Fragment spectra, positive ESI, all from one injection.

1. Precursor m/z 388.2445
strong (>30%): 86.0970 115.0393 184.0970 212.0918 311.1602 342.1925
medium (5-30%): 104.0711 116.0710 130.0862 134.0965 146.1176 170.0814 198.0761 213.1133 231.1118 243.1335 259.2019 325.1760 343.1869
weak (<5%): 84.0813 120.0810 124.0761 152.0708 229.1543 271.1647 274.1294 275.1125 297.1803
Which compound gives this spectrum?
Ion C18H34N3O6+, likely [M+H]+ of C18H33N3O6; structure open. Elutes at 4.1 min.
Ranked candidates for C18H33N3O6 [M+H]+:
CC(=O)NC(CO)C(=O)NC(CC(C)C)C(=O)NC(CC(C)(C)C)C(=O)O 19%
other 81%
Assigned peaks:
84.0813 C5H10N+
86.0970 C5H12N+
104.0711 C4H10NO2+
115.0393 C5H7O3+
116.0710 C5H10NO2+
120.0810 C8H10N+
130.0862 C6H12NO2+
134.0965 C9H12N+
146.1176 C7H16NO2+
152.0708 C8H10NO2+
170.0814 C8H12NO3+
184.0970 C9H14NO3+
198.0761 C9H12NO4+
212.0918 C10H14NO4+
213.1133 C11H17O4+
229.1543 C11H21N2O3+
243.1335 C11H19N2O4+
259.2019 C13H27N2O3+
274.1294 C12H20NO6+
297.1803 C15H25N2O4+
311.1602 C15H23N2O5+
325.1760 C16H25N2O5+
342.1925 C17H28NO6+
343.1869 C16H27N2O6+

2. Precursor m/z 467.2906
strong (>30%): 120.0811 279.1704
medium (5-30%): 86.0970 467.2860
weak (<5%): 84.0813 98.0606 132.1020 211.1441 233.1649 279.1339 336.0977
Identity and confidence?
Ion formula probably C28H39N2O4+. Class: Carboxylic acids and derivatives. Elutes at 3.6 min.
Assigned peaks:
86.0970 C5H12N+
120.0811 C8H10N+
132.1020 C6H14NO2+
279.1704 C15H23N2O3+
467.2860 precursor

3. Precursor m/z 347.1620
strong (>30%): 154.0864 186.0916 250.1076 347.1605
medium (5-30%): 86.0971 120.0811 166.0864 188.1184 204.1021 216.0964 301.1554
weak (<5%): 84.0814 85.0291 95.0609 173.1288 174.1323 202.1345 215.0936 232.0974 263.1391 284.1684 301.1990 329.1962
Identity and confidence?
Ion C18H23N2O5+, likely [M+H]+ of C18H22N2O5; structure open. Class: Carboxylic acids and derivatives. Elutes at 3.5 min.
Assigned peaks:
84.0814 C5H10N+
86.0971 C5H12N+
120.0811 C8H10N+
154.0864 C8H12NO2+
166.0864 C9H12NO2+
186.0916 C12H12NO+
204.1021 C12H14NO2+
250.1076 C13H16NO4+
301.1554 C17H21N2O3+
347.1605 precursor

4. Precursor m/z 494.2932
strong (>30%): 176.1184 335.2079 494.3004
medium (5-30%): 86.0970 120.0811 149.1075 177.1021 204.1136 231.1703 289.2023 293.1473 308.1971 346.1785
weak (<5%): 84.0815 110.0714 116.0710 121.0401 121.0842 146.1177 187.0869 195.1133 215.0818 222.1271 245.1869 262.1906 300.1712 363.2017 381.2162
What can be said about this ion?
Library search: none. Formula: undetermined. Fragments with one fitting formula: 149.1075 C9H13N2+, 120.0811 C8H10N+, 86.0970 C5H12N+. Often a marker: 86.0970 (leucine or isoleucine immonium); isomers are possible. Elutes at 4.1 min.

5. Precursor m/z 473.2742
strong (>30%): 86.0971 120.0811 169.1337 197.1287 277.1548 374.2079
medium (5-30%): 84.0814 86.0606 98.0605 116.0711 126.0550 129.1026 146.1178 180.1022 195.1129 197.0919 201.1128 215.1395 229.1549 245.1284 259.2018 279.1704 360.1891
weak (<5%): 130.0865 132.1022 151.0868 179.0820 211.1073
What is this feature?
Ion C25H37N4O5+, likely [M+H]+ of C25H36N4O5; structure open. Elutes at 3.5 min.
Assigned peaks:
84.0814 C5H10N+
86.0606 C4H8NO+
86.0971 C5H12N+
98.0605 C5H8NO+
116.0711 C5H10NO2+
120.0811 C8H10N+
126.0550 C6H8NO2+
129.1026 C6H13N2O+
130.0865 C6H12NO2+
132.1022 C6H14NO2+
146.1178 C7H16NO2+
151.0868 C8H11N2O+
169.1337 C9H17N2O+
179.0820 C9H11N2O2+
180.1022 C10H14NO2+
195.1129 C10H15N2O2+
197.0919 C9H13N2O3+
197.1287 C10H17N2O2+
211.1073 C10H15N2O3+
215.1395 C10H19N2O3+
229.1549 C11H21N2O3+
245.1284 C14H17N2O2+
259.2018 C13H27N2O3+
277.1548 C15H21N2O3+
279.1704 C15H23N2O3+
374.2079 C20H28N3O4+

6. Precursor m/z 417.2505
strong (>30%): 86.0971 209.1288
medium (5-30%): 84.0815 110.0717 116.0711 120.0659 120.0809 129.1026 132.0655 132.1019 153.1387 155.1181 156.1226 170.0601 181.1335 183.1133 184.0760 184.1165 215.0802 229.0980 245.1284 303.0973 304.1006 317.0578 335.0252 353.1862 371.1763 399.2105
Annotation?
Possibly a dimer of the ion at 209.1288. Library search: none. Formula: undetermined. Fragments with one fitting formula: 155.1181 C8H15N2O+, 153.1387 C9H17N2+, 132.1019 C6H14NO2+, 132.0655 C5H10NO3+, 129.1026 C6H13N2O+, 120.0809 C8H10N+, 120.0659 C4H10NO3+, 116.0711 C5H10NO2+, 86.0971 C5H12N+, 84.0815 C5H10N+. Often a marker: 84.0815 (lysine or pipecolate immonium); isomers are possible. Elutes at 3.5 min.

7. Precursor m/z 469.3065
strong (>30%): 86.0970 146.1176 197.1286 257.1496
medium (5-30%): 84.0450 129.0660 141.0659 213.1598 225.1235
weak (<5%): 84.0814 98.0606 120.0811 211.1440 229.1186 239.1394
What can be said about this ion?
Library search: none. Candidate ion formulas, none certain: C28H41N2O4+ 0.73. Top candidate: [M+H]+ of C28H40N2O4. Under C28H41N2O4+: main product ions: 257.1496 C12H21N2O4+, 225.1235 C11H17N2O3+, 213.1598 C11H21N2O2+, 211.1440 C11H19N2O2+, 197.1286 C10H17N2O2+, 146.1176 C7H16NO2+, 141.0659 C6H9N2O2+, 129.0660 C5H9N2O2+, 86.0970 C5H12N+, 84.0450 C4H6NO+. Elutes at 3.8 min.

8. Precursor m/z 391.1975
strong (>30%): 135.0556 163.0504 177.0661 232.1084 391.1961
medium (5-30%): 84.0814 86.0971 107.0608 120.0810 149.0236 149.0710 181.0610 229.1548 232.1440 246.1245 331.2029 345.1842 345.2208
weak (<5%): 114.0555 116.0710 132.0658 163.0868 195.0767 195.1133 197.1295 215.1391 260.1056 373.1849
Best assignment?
Ion C19H27N4O5+, likely [M+H]+ of C19H26N4O5; structure open. This scan alone may not settle the call. Elutes at 3.7 min.
Assigned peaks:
84.0814 C5H10N+
86.0971 C5H12N+
107.0608 C6H7N2+
120.0810 C8H10N+
132.0658 C5H10NO3+
135.0556 C7H7N2O+
149.0236 C8H5O3+
149.0710 C8H9N2O+
163.0504 C8H7N2O2+
163.0868 C9H11N2O+
177.0661 C9H9N2O2+
181.0610 C8H9N2O3+
195.0767 C9H11N2O3+
197.1295 C10H17N2O2+
229.1548 C11H21N2O3+
232.1084 C12H14N3O2+
232.1440 C13H18N3O+
246.1245 C13H16N3O2+
391.1961 precursor

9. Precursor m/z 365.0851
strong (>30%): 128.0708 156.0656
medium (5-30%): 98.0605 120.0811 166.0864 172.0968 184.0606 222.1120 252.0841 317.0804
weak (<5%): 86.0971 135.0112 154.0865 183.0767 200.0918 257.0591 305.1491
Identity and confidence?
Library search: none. Formula: undetermined. Fragments with one fitting formula: 156.0656 C7H10NO3+, 128.0708 C6H10NO2+, 120.0811 C8H10N+, 98.0605 C5H8NO+. Elutes at 4.3 min.

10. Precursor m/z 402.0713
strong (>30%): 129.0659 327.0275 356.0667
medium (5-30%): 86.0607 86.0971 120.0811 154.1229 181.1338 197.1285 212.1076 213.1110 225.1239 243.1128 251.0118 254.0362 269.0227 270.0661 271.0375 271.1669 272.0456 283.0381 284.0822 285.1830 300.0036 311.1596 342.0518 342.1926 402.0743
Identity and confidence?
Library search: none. Formula: undetermined. Mass differences fit CH2O2 to 356.0667. Fragments with one fitting formula: 154.1229 C9H16NO+, 129.0659 C5H9N2O2+, 120.0811 C8H10N+, 86.0971 C5H12N+, 86.0607 C4H8NO+. Often a marker: 86.0971 (leucine or isoleucine immonium); isomers are possible. Elutes at 4.6 min.

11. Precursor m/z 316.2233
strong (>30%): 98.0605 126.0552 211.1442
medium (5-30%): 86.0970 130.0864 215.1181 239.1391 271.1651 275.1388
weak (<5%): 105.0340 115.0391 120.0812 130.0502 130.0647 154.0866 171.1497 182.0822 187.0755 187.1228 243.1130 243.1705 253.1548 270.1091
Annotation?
Ion formula probably C15H30N3O4+. Elutes at 4.1 min.
Assigned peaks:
86.0970 C5H12N+
98.0605 C5H8NO+
120.0812 C8H10N+
126.0552 C6H8NO2+
130.0864 C6H12NO2+
211.1442 C11H19N2O2+
239.1391 C12H19N2O3+
271.1651 C13H23N2O4+

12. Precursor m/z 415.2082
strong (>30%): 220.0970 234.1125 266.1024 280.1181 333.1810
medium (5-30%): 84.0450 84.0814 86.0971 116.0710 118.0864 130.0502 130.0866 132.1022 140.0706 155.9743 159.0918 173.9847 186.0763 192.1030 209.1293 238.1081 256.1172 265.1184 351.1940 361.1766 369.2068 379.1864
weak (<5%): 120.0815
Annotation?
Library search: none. Candidate ion formulas, none certain: C19H31N2O8+ 0.86. Top candidate: [M+H]+ of C19H30N2O8. Under C19H31N2O8+: assigned ions: 379.1864 C19H27N2O6+, 361.1766 C19H25N2O5+, 333.1810 C18H25N2O4+, 280.1181 C14H18NO5+, 266.1024 C13H16NO5+, 265.1184 C13H17N2O4+, 256.1172 C12H18NO5+, 238.1081 C12H16NO4+, 234.1125 C13H16NO3+, 220.0970 C12H14NO3+, 209.1293 C11H17N2O2+, 192.1030 C11H14NO2+, 186.0763 C8H12NO4+, 159.0918 C10H11N2+, 140.0706 C7H10NO2+, 132.1022 C6H14NO2+, 130.0866 C6H12NO2+, 130.0502 C5H8NO3+, 120.0815 C8H10N+, 118.0864 C5H12NO2+, 116.0710 C5H10NO2+, 86.0971 C5H12N+, 84.0814 C5H10N+, 84.0450 C4H6NO+. Mass differences fit 2 H2O to 379.1864. Elutes at 4.5 min.

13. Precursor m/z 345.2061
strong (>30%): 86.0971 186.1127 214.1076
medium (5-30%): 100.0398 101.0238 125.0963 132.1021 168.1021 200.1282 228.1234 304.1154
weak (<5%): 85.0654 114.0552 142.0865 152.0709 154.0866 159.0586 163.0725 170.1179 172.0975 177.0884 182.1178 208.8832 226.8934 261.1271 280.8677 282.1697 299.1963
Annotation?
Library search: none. Formula: undetermined. Fragments with one fitting formula: 132.1021 C6H14NO2+, 125.0963 C8H13O+, 101.0238 C4H5O3+, 100.0398 C4H6NO2+, 86.0971 C5H12N+. Often a marker: 86.0971 (leucine or isoleucine immonium); isomers are possible. Elutes at 4.5 min.

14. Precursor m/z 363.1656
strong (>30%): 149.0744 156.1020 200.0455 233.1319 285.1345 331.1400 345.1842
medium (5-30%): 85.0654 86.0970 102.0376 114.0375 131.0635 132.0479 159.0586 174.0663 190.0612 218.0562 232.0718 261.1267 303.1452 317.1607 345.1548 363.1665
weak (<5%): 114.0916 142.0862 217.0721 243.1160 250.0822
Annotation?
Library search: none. Formula: undetermined. Mass differences fit CH4O to 331.1400, CH2O2 to 317.1607, C2H4O2 to 303.1452. Fragments with one fitting formula: 156.1020 C8H14NO2+, 86.0970 C5H12N+, 85.0654 C5H9O+. Elutes at 4.5 min.

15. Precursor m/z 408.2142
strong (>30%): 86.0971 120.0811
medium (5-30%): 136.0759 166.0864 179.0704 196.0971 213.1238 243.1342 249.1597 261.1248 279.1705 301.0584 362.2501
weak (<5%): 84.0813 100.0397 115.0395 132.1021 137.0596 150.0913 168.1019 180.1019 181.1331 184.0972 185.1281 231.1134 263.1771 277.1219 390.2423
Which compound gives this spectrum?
Ion formula probably C20H30N3O6+. Elutes at 4.0 min.
Assigned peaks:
86.0971 C5H12N+
120.0811 C8H10N+
136.0759 C8H10NO+
166.0864 C9H12NO2+
179.0704 C10H11O3+
185.1281 C9H17N2O2+
196.0971 C10H14NO3+
213.1238 C10H17N2O3+
243.1342 C11H19N2O4+
249.1597 C14H21N2O2+
261.1248 C14H17N2O3+
279.1705 C15H23N2O3+

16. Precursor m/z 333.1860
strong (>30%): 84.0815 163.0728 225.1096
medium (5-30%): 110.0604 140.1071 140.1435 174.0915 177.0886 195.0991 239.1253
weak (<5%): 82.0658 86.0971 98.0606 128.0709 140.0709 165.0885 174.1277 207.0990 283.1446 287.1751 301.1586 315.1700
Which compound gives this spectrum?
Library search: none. Formula: undetermined. Fragments with one fitting formula: 140.1435 C9H18N+, 140.1071 C8H14NO+, 110.0604 C6H8NO+, 84.0815 C5H10N+. Often a marker: 84.0815 (lysine or pipecolate immonium); isomers are possible. Elutes at 3.8 min.

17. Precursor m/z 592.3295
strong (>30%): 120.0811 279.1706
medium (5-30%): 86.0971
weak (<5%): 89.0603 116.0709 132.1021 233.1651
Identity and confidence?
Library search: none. Formula: undetermined. Fragments with one fitting formula: 120.0811 C8H10N+, 86.0971 C5H12N+. Often a marker: 120.0811 (phenylalanine immonium); isomers are possible. Elutes at 3.5 min.

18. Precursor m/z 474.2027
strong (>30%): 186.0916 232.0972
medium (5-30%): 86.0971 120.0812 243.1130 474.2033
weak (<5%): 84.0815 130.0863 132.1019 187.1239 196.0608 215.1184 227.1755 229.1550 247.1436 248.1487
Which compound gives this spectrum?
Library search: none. Candidate ion formulas, none certain: C27H28N3O5+ 0.66. Top candidate: [M+H]+ of C27H27N3O5. Under C27H28N3O5+: peaks explained: 243.1130 C14H15N2O2+, 232.0972 C13H14NO3+, 215.1184 C13H15N2O+, 187.1239 C12H15N2+, 186.0916 C12H12NO+, 120.0812 C8H10N+, 86.0971 C5H12N+, 84.0815 C5H10N+. Elutes at 4.2 min.

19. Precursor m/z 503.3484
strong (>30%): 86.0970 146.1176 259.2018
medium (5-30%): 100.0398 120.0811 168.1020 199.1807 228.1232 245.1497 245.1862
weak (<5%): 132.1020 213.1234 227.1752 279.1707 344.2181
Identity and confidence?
Ion formula probably C29H47N2O5+. Elutes at 3.6 min.
Assigned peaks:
86.0970 C5H12N+
100.0398 C4H6NO2+
120.0811 C8H10N+
146.1176 C7H16NO2+
168.1020 C9H14NO2+
199.1807 C11H23N2O+
228.1232 C11H18NO4+
245.1497 C11H21N2O4+
245.1862 C12H25N2O3+
259.2018 C13H27N2O3+

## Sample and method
Species: Alteromonas
Instrument: Q Exactive
This injection: medium: iron-supplemented medium; method: native ESI with post-column iron addition; genotype: wild type; extract: PPL SPE, acidified to pH 2
Dataset: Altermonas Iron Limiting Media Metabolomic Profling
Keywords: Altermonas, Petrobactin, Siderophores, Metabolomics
